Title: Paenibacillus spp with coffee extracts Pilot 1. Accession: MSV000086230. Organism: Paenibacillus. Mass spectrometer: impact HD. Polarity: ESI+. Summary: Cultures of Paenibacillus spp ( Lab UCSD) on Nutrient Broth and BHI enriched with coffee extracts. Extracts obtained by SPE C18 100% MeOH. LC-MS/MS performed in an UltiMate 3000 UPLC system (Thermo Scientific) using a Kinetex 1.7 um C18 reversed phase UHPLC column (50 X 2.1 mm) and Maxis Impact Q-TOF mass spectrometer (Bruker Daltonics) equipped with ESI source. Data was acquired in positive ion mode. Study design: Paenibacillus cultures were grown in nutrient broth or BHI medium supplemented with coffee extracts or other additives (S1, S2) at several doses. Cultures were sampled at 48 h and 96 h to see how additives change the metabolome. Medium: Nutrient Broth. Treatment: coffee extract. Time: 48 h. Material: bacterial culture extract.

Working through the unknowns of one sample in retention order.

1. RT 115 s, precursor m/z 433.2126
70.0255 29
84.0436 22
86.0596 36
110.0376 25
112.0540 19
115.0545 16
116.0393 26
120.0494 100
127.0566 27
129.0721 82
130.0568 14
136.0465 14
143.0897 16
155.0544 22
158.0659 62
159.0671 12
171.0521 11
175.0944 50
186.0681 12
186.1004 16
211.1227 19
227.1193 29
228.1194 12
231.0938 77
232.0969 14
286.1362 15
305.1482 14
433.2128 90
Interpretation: Low-mass fragments fit 115.0545 C9H7+, 86.0596 C4H8NO+, 84.0436 C4H6NO+. Formula: undetermined. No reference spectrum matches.

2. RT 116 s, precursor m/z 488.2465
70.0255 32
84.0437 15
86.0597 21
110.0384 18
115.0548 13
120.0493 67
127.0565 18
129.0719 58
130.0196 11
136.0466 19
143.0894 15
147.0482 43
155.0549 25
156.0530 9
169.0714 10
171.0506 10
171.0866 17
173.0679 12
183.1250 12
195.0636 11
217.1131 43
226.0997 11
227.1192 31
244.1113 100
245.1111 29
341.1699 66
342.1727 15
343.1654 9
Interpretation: Low-mass fragments fit 115.0548 C9H7+, 86.0597 C4H8NO+, 84.0437 C4H6NO+. Formula: undetermined. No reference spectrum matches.

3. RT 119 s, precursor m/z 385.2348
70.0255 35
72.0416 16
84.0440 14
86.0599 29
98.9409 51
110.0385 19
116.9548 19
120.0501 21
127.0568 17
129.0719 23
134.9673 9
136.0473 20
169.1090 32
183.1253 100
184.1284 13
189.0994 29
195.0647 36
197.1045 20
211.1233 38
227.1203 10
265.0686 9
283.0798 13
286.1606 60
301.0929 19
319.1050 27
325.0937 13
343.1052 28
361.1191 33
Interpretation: Low-mass fragments fit 86.0599 C4H8NO+, 84.0440 C4H6NO+. Formula: undetermined. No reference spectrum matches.
